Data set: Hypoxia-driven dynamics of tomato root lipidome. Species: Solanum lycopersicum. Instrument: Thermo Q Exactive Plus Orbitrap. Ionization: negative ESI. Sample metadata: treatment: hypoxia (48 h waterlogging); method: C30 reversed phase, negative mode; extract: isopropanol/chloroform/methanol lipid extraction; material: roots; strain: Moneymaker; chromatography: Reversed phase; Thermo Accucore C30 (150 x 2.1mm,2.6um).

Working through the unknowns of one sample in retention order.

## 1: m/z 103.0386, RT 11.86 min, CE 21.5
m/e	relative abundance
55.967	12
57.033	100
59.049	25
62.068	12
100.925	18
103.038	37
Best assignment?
Precursor loses CO2 to 59.049, CH2O2 to 57.033.

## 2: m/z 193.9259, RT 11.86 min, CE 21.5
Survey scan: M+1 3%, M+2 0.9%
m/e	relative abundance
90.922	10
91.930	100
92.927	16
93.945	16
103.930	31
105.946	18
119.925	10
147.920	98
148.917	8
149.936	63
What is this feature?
Reads as inorganic or metal-containing ion.

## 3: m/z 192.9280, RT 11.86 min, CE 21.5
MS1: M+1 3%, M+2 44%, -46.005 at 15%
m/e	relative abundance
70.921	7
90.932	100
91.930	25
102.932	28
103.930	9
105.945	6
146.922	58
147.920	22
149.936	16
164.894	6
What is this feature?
Reads as inorganic or metal-containing ion.

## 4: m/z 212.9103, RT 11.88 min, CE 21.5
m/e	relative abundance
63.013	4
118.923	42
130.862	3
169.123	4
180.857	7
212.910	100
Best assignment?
Reads as inorganic or metal-containing ion. A better scan would help confirm this.

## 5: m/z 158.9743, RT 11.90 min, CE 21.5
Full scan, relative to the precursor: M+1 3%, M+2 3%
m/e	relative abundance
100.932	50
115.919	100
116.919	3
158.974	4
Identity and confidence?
Reads as inorganic or metal-containing ion.

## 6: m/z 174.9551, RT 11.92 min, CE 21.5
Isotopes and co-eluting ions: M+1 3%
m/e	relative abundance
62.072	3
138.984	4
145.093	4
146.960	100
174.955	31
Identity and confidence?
Reads as inorganic or metal-containing ion.

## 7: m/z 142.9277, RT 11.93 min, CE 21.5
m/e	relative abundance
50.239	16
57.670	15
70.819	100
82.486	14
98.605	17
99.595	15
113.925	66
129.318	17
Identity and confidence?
Reads as inorganic or metal-containing ion. A better scan would help confirm this.

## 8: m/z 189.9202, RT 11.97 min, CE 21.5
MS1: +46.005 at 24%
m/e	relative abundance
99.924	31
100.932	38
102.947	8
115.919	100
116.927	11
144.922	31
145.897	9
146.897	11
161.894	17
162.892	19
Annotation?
Reads as inorganic or metal-containing ion.

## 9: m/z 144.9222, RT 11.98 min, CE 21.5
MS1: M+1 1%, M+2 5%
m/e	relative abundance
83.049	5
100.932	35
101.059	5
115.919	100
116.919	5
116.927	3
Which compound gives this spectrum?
Reads as inorganic or metal-containing ion.

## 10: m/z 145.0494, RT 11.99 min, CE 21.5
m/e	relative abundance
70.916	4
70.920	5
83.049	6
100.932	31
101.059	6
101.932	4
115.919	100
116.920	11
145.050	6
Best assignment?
Reads as inorganic or metal-containing ion. The spectrum may be mixed.

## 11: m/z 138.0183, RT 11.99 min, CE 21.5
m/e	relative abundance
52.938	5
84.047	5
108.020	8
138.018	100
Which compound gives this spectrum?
Reads as inorganic or metal-containing ion. A better scan would help confirm this.

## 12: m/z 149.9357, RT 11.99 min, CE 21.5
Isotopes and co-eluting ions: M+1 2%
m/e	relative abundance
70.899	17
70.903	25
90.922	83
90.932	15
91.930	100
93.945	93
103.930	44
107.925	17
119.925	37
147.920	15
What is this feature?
Reads as inorganic or metal-containing ion.

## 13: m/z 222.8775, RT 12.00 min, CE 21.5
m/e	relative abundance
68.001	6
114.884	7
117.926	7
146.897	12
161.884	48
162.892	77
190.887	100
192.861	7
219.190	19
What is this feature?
Reads as inorganic or metal-containing ion.

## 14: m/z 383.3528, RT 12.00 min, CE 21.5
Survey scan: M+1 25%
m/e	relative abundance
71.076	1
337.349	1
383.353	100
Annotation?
The ion is C24H47O3-. A better scan would help confirm this.

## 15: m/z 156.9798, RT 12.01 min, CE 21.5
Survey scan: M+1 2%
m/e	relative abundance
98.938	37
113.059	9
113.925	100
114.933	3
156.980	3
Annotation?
Reads as inorganic or metal-containing ion.

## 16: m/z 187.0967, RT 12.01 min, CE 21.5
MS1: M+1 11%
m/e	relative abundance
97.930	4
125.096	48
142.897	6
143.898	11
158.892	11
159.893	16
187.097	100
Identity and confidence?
Reads as inorganic or metal-containing ion. A better scan would help confirm this.

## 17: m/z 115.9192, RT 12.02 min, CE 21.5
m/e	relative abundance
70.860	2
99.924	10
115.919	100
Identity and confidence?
Reads as inorganic or metal-containing ion. A better scan would help confirm this.

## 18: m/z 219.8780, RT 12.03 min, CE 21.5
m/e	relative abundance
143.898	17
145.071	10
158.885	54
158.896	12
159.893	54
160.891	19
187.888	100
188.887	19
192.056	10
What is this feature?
Reads as inorganic or metal-containing ion.

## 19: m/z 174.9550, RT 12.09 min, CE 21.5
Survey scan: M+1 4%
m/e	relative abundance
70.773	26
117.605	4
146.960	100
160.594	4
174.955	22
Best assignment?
Reads as inorganic or metal-containing ion. A better scan would help confirm this.

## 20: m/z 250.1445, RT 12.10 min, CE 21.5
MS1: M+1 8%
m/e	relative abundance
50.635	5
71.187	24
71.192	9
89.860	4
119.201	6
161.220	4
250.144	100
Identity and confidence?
Reads as inorganic or metal-containing ion. A better scan would help confirm this.

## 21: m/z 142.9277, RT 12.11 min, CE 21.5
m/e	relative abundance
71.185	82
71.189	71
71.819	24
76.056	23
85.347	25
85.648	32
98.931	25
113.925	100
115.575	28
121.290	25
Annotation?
Reads as inorganic or metal-containing ion. A better scan would help confirm this.

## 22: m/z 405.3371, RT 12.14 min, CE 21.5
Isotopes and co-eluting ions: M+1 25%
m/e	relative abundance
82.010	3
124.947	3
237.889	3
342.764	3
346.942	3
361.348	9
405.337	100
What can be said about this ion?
Ion formula probably C26H45O3-.

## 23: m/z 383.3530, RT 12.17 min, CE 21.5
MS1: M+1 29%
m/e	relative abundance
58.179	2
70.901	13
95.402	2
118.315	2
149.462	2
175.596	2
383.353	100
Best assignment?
Ion formula probably C24H47O3-. A better scan would help confirm this.

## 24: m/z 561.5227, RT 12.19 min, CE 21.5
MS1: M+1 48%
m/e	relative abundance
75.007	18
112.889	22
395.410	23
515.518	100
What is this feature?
Reads as inorganic or metal-containing ion.

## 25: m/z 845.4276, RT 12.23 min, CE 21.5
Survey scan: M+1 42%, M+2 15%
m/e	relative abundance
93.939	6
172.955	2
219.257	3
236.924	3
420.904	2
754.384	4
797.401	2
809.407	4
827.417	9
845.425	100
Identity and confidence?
Precursor loses H2O to 827.417, 2 H2O to 809.407.

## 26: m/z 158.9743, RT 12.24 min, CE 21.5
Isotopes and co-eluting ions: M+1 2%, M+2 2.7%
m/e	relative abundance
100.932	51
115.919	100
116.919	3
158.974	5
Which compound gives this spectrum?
Reads as inorganic or metal-containing ion.

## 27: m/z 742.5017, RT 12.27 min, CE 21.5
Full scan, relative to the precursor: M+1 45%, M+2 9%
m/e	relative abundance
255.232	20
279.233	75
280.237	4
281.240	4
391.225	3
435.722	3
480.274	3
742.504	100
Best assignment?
C40H73NO9P-; most likely C40H74NO9P as [M-H]-. No structure assigned.
Annotated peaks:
  742.504 precursor
  480.274 C22H43NO8P-
  391.225 C19H36O6P-
  279.233 C18H31O2-
  255.232 C16H31O2-
Ranked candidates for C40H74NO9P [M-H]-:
  CCCCCC=CCC=CCCCCCCCC(=O)OC(COC(=O)CCCCCCCCCCCCCCC)COP(=O)(O)OCCNC=O (in silico): 16%
  none of these: 84%

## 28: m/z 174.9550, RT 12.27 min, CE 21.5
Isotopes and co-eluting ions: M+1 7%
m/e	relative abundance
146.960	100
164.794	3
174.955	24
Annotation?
Reads as inorganic or metal-containing ion. A better scan would help confirm this.

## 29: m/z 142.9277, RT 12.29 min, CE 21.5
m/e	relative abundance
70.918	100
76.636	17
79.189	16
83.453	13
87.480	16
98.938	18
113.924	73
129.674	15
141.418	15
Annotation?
Reads as inorganic or metal-containing ion. A better scan would help confirm this.

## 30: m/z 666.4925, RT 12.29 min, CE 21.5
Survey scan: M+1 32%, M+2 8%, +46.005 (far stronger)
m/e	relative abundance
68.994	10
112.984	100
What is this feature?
Ion formula probably C36H69NNaO8-. This ion alone may not settle the call. Much of the strong signal is not assigned to this ion.

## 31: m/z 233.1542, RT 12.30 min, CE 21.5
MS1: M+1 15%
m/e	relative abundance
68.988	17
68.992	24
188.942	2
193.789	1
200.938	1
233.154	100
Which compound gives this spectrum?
Ion formula probably C15H21O2-. A better scan would help confirm this.

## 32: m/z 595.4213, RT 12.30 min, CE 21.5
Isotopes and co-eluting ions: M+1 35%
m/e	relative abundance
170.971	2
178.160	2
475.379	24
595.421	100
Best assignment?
Ion formula probably C34H59O8-.
Annotated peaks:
  595.421 precursor
  475.379 C30H51O4-

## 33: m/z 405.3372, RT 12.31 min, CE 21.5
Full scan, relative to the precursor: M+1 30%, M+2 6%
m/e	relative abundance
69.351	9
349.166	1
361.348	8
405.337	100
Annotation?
The ion is C26H45O3-. A better scan would help confirm this.

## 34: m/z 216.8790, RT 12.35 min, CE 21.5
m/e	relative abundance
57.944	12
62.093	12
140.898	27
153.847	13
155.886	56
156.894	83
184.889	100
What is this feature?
Reads as inorganic or metal-containing ion.
